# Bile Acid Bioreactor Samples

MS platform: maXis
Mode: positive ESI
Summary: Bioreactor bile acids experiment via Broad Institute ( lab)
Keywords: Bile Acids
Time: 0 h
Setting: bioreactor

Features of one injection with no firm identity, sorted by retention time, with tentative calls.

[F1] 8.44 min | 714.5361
697.5215 1
471.8426 1
415.3482 1
285.2754 3
284.2674 17
283.2639 100 C18H35O2+
177.1081 2
133.0861 8 C6H13O3+
89.0603 2
Interpretation: Likely CCCCCCCCCCCCCCCC(=O)OCCOCCOCCOCCOCCOCCOCCOCCOCCOCCO or a close isomer (C36H72O12, [M+NH4]+). Likely class: Fatty Acyls. Confidence 0.74.
Candidates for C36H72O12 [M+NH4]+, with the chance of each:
  74% CCCCCCCCCCCCCCCC(=O)OCCOCCOCCOCCOCCOCCOCCOCCOCCOCCO
  26% something else

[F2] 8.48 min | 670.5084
670.5091 1 C34H72NO11+ precursor
285.2690 4
284.2665 18
283.2640 100 C18H35O2+
221.1401 1
177.1123 4 C8H17O4+
133.0877 5
89.0582 2
Interpretation: Likely CCCCCCCCCCCCCCCC(=O)OCCOCCOCCOCCOCCOCCOCCOCCOCCO or a close isomer (C34H68O11, [M+NH4]+). Likely class: Fatty Acyls. Confidence 0.71.
Candidates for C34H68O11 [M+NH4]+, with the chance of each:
  71% CCCCCCCCCCCCCCCC(=O)OCCOCCOCCOCCOCCOCCOCCOCCOCCO
  29% something else

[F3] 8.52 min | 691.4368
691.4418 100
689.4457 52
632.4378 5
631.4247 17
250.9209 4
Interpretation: The ion is C34H68KO11+. This ion alone may not settle the call.

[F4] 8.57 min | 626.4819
624.0400 3
623.0363 8
285.2681 4
284.2675 20
283.2642 100 C18H35O2+
283.2246 2
239.2347 1
177.1091 1
133.0893 3
Interpretation: Tentatively CCCCCCCCCCCCCCCC(=O)OCCOCCOCCOCCOCCOCCOCCOCCO or a related isomer (C32H64O10, [M+NH4]+). Likely class: Fatty Acyls. Confidence 0.70.
Candidates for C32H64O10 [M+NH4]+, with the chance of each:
  70% CCCCCCCCCCCCCCCC(=O)OCCOCCOCCOCCOCCOCCOCCOCCO
  30% something else

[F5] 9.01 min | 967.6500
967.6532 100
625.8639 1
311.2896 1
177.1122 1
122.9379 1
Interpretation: The ion is C48H96NaO17+. This ion alone may not settle the call.

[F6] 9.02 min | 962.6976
611.1210 13
444.3853 14 C29H50NO2+
311.2931 100 C20H39O2+
219.1178 12 C17H15+
133.0907 27
Interpretation: Likely formula C48H96O17 ([M+NH4]+, ion C48H100NO17+). This scan alone may not settle the call. Confidence 0.86.
Candidates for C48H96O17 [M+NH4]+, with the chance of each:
  16% CCCCCCCCCCCCCCCCCC(=O)OCCOCCOCCOCCOCCOCCOCCOCCOCCOCCOCCOCCOCCOCCOCCO (in silico)
  84% something else

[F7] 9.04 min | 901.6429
415.0239 3
355.3178 4
353.2313 3
324.8011 3
313.9898 3
313.3010 3
312.2973 21
311.2935 100 C20H39O2+
283.1820 3
271.9915 3
222.1440 3
180.1130 3
178.1226 5
177.1118 3
133.0844 17 C6H13O3+
117.0935 10
Interpretation: Best ion formula, uncertain: C46H93O16+. Confidence 0.62.
Candidates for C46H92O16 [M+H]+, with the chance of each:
  49% CCCCCCCCCCCCCCCCCC(=O)OCCOCCOCCOCCOCCOCCOCCOCCOCCOCCOCCOCCOCCOCCO
  51% something else

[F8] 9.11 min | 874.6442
874.6412 6 C44H92NO15+ precursor
857.6404 2
547.3397 3
444.3772 3
443.3748 2
355.3194 3
312.2989 37
311.2939 100 C20H39O2+
310.2780 2
221.1329 5 C17H17+
203.1386 3
177.1162 6
134.0881 2
133.0857 15 C6H13O3+
131.0742 6
90.0621 3
89.0587 4 C4H9O2+
Interpretation: Likely formula C44H88O15 ([M+NH4]+, ion C44H92NO15+). This scan alone may not settle the call. Confidence 0.74.
Candidates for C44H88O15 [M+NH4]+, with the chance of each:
  16% CCCCCCCCCCCCCCCCCC(=O)OCCOCCOCCOCCOCCOCCOCCOCCOCCOCCOCCOCCOCCO (in silico)
  84% something else

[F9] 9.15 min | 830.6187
830.6281 8 C42H88NO14+ precursor
813.5940 2
769.5515 1
443.3731 3
413.7895 2
362.9223 2
355.3189 6 C22H43O3+
314.3022 1
313.2993 2
312.2986 24
311.2945 100 C20H39O2+
309.1854 4
266.1754 1
222.1429 2
221.1447 3
207.1329 1
201.1164 2
178.1128 3
177.1145 6
162.9034 2
133.0844 10 C6H13O3+
89.0590 2
Interpretation: Likely CCCCCCCCCCCCCCCCCC(=O)OCCOCCOCCOCCOCCOCCOCCOCCOCCOCCOCCOCCO or a close isomer (C42H84O14, [M+NH4]+). Likely class: Fatty Acyls. Confidence 0.71.
Candidates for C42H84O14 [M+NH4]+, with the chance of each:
  71% CCCCCCCCCCCCCCCCCC(=O)OCCOCCOCCOCCOCCOCCOCCOCCOCCOCCOCCOCCO
  29% something else

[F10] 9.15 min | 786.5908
786.6026 2 C40H84NO13+ precursor
769.5790 2
443.3655 2
399.3468 2
356.3094 1
355.3190 2
313.2970 2
312.2972 24
311.2938 100 C20H39O2+
311.2411 1
309.2792 1
265.1661 1
184.0712 1
178.1148 1
177.1125 4 C8H17O4+
175.1019 2
133.0873 9 C6H13O3+
89.0602 3
Interpretation: Tentatively CCCCCCCCCCCCCCCCCC(=O)OCCOCCOCCOCCOCCOCCOCCOCCOCCOCCOCCO or a related isomer (C40H80O13, [M+NH4]+). Likely class: Fatty Acyls. Confidence 0.67.
Candidates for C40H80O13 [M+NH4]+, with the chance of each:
  67% CCCCCCCCCCCCCCCCCC(=O)OCCOCCOCCOCCOCCOCCOCCOCCOCCOCCOCCO
  33% something else

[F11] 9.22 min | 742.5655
742.5614 4 C38H80NO12+ precursor
725.5358 1
443.3748 2
399.3443 1
313.3000 4
312.2971 22
311.2941 100 C20H39O2+
195.0050 2
177.1121 3
133.0856 6 C6H13O3+
109.1005 1
Interpretation: Tentatively CCCCCCCCCCCCCCCCCC(=O)OCCOCCOCCOCCOCCOCCOCCOCCOCCOCCO or a related isomer (C38H76O12, [M+NH4]+). Likely class: Fatty Acyls. Confidence 0.69.
Candidates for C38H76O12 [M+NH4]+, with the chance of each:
  69% CCCCCCCCCCCCCCCCCC(=O)OCCOCCOCCOCCOCCOCCOCCOCCOCCOCCO
  31% something else

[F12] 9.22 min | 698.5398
698.5417 1 C36H76NO11+ precursor
695.4326 1
681.5199 1
355.3195 3
313.3027 2
312.2983 28
311.2941 100 C20H39O2+
311.2415 1
309.2720 1
221.1328 1
177.1125 3
134.0912 3
133.0871 7 C6H13O3+
110.1048 1
89.0627 1
Interpretation: Tentatively CCCCCCCCCCCCCCCCCC(=O)OCCOCCOCCOCCOCCOCCOCCOCCOCCO or a related isomer (C36H72O11, [M+NH4]+). Likely class: Fatty Acyls. Confidence 0.69.
Candidates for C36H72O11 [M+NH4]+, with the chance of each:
  69% CCCCCCCCCCCCCCCCCC(=O)OCCOCCOCCOCCOCCOCCOCCOCCOCCO
  31% something else

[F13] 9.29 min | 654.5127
313.2964 3
312.2983 23
311.2943 100 C20H39O2+
221.1384 1
177.1174 1
133.0850 6
89.0567 1
Interpretation: Likely CCCCCCCCCCCCCCCCCC(=O)OCCOCCOCCOCCOCCOCCOCCOCCO or a close isomer (C34H68O10, [M+NH4]+). Likely class: Fatty Acyls. Confidence 0.74.
Candidates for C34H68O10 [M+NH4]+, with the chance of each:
  74% CCCCCCCCCCCCCCCCCC(=O)OCCOCCOCCOCCOCCOCCOCCOCCO
  26% something else

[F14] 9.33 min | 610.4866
313.3013 2
312.2978 21
311.2943 100 C20H39O2+
309.2750 2
285.0103 2
177.1110 2
149.0394 1
133.0871 2
Interpretation: Tentatively CCCCCCCCCCCCCCCCCC(=O)OCCOCCOCCOCCOCCOCCOCCO or a related isomer (C32H64O9, [M+NH4]+). Likely class: Fatty Acyls. Confidence 0.58.
Candidates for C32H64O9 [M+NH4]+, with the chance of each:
  58% CCCCCCCCCCCCCCCCCC(=O)OCCOCCOCCOCCOCCOCCOCCO
  42% something else

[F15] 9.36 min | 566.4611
564.3651 7
563.3681 7
456.2912 6
392.2210 5
312.3028 37
311.2950 100 C20H39O2+
310.3113 12 C20H40NO+
299.3082 13
282.2802 24 C18H36NO+
281.3011 6
144.0695 7
Interpretation: Best ion formula, uncertain: C30H64NO8+. Confidence 0.88.

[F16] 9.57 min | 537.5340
474.3043 2
421.2682 2
329.2393 2
300.3032 3
299.3077 8 C18H39N2O+
283.2817 18
282.2794 100 C18H36NO+
281.2972 14 C18H37N2+
254.1355 3
236.1318 3
190.1211 5
180.1396 2
163.1110 4 C11H15O+
145.0997 3
126.1015 3
Interpretation: Tentatively N-[2-(hexadecanoylamino)ethyl]hexadecanamide, CCCCCCCCCCCCCCCC(=O)NCCNC(=O)CCCCCCCCCCCCCCC or a related isomer (C34H68N2O2, [M+H]+). Likely class: Fatty Acyls. Confidence 0.67.
Candidates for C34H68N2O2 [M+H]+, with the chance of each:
  67% N-[2-(hexadecanoylamino)ethyl]hexadecanamide, CCCCCCCCCCCCCCCC(=O)NCCNC(=O)CCCCCCCCCCCCCCC
  33% something else
